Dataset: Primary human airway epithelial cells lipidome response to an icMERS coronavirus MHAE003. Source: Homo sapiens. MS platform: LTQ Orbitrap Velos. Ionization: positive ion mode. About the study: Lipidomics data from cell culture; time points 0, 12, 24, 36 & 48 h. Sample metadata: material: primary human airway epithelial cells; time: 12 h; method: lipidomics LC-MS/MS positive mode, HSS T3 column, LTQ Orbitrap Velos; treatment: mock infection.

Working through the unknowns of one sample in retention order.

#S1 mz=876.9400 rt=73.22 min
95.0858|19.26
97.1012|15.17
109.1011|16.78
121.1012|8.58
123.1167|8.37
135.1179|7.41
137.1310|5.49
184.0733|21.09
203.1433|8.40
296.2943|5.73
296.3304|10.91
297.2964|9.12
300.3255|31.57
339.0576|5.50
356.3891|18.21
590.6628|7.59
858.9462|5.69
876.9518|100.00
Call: Fragments with one fitting formula: 135.1179 C10H15+, 123.1167 C9H15+, 121.1012 C9H13+, 109.1011 C8H13+, 97.1012 C7H13+, 95.0858 C7H11+. No formula scored well. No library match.

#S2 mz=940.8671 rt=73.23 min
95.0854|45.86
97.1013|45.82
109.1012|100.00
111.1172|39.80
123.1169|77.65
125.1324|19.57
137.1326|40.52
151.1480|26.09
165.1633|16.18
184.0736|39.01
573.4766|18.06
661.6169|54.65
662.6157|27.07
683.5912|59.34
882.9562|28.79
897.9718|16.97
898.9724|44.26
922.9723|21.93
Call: Fragments with one fitting formula: 165.1633 C12H21+, 151.1480 C11H19+, 137.1326 C10H17+, 125.1324 C9H17+, 123.1169 C9H15+, 111.1172 C8H15+, 109.1012 C8H13+, 97.1013 C7H13+, 95.0854 C7H11+. No formula scored well. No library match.

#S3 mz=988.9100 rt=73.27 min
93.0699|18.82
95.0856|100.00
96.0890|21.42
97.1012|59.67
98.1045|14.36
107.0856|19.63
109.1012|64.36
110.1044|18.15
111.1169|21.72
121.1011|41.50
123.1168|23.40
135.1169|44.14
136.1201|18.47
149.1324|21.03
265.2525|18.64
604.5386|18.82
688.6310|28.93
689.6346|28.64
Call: Fragments with one fitting formula: 149.1324 C11H17+, 135.1169 C10H15+, 123.1168 C9H15+, 121.1011 C9H13+, 111.1169 C8H15+, 109.1012 C8H13+, 107.0856 C8H11+, 97.1012 C7H13+, 95.0856 C7H11+, 93.0699 C7H9+. No formula scored well. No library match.

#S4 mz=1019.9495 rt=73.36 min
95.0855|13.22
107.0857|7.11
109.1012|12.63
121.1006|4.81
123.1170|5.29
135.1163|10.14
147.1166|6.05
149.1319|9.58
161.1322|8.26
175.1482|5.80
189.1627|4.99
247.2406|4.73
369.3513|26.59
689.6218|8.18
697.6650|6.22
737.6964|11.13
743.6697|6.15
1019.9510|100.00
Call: Tentative composition C72H123O2+.
Possible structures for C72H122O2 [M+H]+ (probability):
  31% CC(C)CCCC(C)C1CCC2C3CC=C4CC(CCCCCCCCC=CCCCCCCCC(=O)OC5CCC6(C)C(=CCC7C6CCC6(C)C(C(C)CCCC(C)C)CCC76)C5)CCC4(C)C3CCC12C
  69% not listed
Assigned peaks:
  95.0855 C7H11+
  107.0857 C8H11+
  109.1012 C8H13+
  121.1006 C9H13+
  123.1170 C9H15+
  135.1163 C10H15+
  147.1166 C11H15+
  149.1319 C11H17+
  161.1322 C12H17+
  175.1482 C13H19+
  189.1627 C14H21+
  247.2406 C18H31+
  369.3513 C27H45+
  689.6218 C48H81O2+
  697.6650 C51H85+
  737.6964 C54H89+
  743.6697 C52H87O2+
  1019.9510 precursor

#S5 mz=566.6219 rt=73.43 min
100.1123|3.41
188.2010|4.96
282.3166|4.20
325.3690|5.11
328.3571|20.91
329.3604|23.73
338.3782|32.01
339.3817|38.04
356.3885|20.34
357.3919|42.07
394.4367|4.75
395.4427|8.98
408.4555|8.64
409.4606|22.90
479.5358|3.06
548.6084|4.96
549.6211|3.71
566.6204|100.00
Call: Tentative composition C38H80NO+.

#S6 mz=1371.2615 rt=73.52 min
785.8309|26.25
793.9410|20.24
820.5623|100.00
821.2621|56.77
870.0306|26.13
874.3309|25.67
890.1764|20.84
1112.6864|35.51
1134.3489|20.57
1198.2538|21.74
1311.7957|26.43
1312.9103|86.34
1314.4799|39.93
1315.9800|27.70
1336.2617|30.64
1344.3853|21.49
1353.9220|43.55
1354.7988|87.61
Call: Tentative composition C94H164NO4+. This ion alone may not settle the call. Much of the strong signal is not assigned to this ion.

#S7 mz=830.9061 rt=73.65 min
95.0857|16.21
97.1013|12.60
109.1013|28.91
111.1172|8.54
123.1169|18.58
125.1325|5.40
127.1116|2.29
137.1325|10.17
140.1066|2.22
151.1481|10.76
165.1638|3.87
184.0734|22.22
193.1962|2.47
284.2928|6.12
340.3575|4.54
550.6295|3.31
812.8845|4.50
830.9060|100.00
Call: Fragments with one fitting formula: 165.1638 C12H21+, 151.1481 C11H19+, 137.1325 C10H17+, 125.1325 C9H17+, 123.1169 C9H15+, 111.1172 C8H15+, 109.1013 C8H13+, 97.1013 C7H13+, 95.0857 C7H11+. No formula scored well. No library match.

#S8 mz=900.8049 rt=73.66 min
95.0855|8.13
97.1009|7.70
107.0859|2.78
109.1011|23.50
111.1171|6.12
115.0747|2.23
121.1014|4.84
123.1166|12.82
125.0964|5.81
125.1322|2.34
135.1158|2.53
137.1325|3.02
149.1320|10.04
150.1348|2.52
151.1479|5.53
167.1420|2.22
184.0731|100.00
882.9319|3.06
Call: Fragments with one fitting formula: 151.1479 C11H19+, 149.1320 C11H17+, 123.1166 C9H15+, 111.1171 C8H15+, 109.1011 C8H13+, 97.1009 C7H13+, 95.0855 C7H11+. No formula scored well. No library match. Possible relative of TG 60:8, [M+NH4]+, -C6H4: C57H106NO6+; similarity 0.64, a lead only.

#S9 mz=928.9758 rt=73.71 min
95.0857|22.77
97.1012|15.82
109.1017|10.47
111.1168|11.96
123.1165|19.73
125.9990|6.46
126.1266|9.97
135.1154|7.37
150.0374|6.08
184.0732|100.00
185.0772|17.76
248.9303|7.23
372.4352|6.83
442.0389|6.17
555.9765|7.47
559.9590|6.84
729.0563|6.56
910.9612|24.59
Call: Fragments with one fitting formula: 126.1266 C8H16N+, 123.1165 C9H15+, 111.1168 C8H15+, 109.1017 C8H13+, 97.1012 C7H13+, 95.0857 C7H11+. No formula scored well. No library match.

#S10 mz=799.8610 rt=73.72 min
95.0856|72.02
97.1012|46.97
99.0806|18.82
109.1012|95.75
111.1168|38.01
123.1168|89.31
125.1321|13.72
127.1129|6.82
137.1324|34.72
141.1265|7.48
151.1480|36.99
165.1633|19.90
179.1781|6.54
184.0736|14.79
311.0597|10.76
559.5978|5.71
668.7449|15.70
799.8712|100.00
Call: Fragments with one fitting formula: 165.1633 C12H21+, 151.1480 C11H19+, 137.1324 C10H17+, 127.1129 C8H15O+, 125.1321 C9H17+, 123.1168 C9H15+, 111.1168 C8H15+, 109.1012 C8H13+, 97.1012 C7H13+, 95.0856 C7H11+. No formula scored well. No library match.

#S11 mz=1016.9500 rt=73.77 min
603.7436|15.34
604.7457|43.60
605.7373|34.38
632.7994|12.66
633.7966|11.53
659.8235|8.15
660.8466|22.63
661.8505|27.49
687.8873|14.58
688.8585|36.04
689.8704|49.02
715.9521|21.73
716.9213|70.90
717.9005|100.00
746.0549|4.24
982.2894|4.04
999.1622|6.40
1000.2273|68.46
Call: Tentative composition C65H124NO6+. The selected precursor is its M+2 isotope peak.

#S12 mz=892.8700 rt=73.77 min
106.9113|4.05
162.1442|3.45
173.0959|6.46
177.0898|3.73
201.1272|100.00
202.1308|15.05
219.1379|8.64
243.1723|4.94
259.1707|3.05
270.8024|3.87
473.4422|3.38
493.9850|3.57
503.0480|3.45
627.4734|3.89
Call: Tentative composition C57H114NO5+.
Assigned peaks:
  173.0959 C12H13O+
  201.1272 C14H17O+
  219.1379 C14H19O2+

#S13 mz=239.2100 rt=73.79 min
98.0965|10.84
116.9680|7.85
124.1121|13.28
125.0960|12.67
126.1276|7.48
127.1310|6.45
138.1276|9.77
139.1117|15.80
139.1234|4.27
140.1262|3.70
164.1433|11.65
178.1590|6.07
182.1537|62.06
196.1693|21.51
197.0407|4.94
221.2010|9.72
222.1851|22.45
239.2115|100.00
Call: C14H27N2O+; most likely C14H26N2O as [M+H]+. No structure assigned.
Assigned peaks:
  98.0965 C6H12N+
  124.1121 C8H14N+
  125.0960 C8H13O+
  126.1276 C8H16N+
  138.1276 C9H16N+
  139.1117 C9H15O+
  139.1234 C8H15N2+
  164.1433 C11H18N+ loss of C3H9NO
  178.1590 C12H20N+ loss of C2H7NO
  182.1537 C11H20NO+ loss of C3H7N
  196.1693 C12H22NO+ loss of C2H5N
  221.2010 C14H25N2+ loss of H2O
  222.1851 C14H24NO+ loss of NH3
  239.2115 precursor

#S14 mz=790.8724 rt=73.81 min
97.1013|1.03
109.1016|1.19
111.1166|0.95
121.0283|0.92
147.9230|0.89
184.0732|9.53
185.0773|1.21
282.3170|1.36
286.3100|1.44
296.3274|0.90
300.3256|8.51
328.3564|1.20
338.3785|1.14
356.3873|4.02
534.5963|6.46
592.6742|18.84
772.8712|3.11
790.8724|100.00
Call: Fragments with one fitting formula: 111.1166 C8H15+, 109.1016 C8H13+, 97.1013 C7H13+. No formula scored well. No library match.

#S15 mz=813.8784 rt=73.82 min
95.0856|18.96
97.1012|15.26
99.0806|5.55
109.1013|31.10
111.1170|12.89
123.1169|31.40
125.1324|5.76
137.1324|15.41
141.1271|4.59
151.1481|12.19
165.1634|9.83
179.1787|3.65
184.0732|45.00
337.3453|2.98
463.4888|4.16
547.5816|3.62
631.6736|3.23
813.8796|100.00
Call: Fragments with one fitting formula: 165.1634 C12H21+, 151.1481 C11H19+, 137.1324 C10H17+, 125.1324 C9H17+, 123.1169 C9H15+, 111.1170 C8H15+, 109.1013 C8H13+, 97.1012 C7H13+, 95.0856 C7H11+. No formula scored well. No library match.

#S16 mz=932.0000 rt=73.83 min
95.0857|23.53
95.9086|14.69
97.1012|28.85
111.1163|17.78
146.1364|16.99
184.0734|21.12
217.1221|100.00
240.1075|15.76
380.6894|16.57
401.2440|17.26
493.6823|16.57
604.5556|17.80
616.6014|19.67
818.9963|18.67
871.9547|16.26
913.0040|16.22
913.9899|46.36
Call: Neutral losses: H2O to 913.9899. Fragments with one fitting formula: 111.1163 C8H15+, 97.1012 C7H13+, 95.0857 C7H11+. No formula scored well. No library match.

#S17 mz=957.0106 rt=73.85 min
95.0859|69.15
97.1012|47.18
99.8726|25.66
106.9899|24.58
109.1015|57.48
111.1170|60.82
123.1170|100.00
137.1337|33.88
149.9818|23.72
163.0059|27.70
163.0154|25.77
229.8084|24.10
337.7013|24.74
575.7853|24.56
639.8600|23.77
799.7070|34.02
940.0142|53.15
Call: Fragments with one fitting formula: 123.1170 C9H15+, 111.1170 C8H15+, 109.1015 C8H13+, 97.1012 C7H13+, 95.0859 C7H11+. No formula scored well. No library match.

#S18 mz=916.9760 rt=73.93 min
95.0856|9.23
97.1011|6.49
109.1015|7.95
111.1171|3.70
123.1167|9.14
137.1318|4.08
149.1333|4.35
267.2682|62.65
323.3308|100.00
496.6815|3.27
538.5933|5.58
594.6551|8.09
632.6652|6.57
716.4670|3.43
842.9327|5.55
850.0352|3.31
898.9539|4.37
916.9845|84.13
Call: Fragments with one fitting formula: 123.1167 C9H15+, 109.1015 C8H13+, 97.1011 C7H13+, 95.0856 C7H11+. No formula scored well. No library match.

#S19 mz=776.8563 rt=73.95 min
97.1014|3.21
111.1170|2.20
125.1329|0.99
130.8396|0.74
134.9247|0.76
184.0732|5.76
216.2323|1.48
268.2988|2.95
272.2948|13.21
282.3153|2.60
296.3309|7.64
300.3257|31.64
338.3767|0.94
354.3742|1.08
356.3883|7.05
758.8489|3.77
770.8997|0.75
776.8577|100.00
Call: Neutral losses: H2O to 758.8489. Fragments with one fitting formula: 111.1170 C8H15+, 97.1014 C7H13+. No formula scored well. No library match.

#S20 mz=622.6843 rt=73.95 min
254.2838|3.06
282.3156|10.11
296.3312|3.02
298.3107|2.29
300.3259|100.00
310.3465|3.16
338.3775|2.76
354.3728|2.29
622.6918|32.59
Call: Tentative composition C42H88NO+.
Assigned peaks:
  282.3156 C19H40N+
  300.3259 C19H42NO+
  622.6918 precursor

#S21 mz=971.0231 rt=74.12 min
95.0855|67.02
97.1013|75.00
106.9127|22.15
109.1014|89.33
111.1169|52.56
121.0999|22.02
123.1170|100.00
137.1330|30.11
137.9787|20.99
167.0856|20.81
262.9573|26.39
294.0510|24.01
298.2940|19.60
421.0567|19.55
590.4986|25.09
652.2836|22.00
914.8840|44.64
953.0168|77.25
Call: Neutral losses: H2O to 953.0168. Fragments with one fitting formula: 137.1330 C10H17+, 123.1170 C9H15+, 111.1169 C8H15+, 109.1014 C8H13+, 97.1013 C7H13+, 95.0855 C7H11+. No formula scored well. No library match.

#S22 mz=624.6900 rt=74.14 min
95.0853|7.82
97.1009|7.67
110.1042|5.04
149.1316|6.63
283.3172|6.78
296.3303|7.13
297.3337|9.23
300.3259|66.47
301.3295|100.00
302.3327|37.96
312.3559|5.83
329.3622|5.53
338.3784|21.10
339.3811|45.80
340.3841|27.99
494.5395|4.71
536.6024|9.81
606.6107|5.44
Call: Fragments with one fitting formula: 97.1009 C7H13+, 95.0853 C7H11+. No formula scored well. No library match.

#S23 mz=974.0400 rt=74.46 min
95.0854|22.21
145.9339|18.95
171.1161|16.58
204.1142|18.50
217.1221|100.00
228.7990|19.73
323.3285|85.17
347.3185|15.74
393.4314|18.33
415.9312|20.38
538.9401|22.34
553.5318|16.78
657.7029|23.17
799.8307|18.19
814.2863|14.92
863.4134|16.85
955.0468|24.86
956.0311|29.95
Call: Neutral losses: H2O to 956.0311. Fragments with one fitting formula: 95.0854 C7H11+. No formula scored well. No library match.

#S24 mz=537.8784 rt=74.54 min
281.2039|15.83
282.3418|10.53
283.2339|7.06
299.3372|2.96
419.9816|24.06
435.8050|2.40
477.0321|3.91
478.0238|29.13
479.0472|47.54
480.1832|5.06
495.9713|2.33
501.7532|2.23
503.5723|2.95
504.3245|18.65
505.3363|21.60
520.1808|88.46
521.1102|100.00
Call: Reads as inorganic or metal-containing ion. This scan alone may not settle the call.

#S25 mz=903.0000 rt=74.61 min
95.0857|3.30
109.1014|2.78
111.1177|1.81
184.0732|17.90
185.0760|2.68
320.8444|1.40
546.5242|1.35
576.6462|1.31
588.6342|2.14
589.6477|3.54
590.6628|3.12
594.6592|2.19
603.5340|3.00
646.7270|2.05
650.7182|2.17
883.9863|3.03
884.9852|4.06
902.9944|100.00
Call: Fragments with one fitting formula: 111.1177 C8H15+, 109.1014 C8H13+, 95.0857 C7H11+. No formula scored well. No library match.
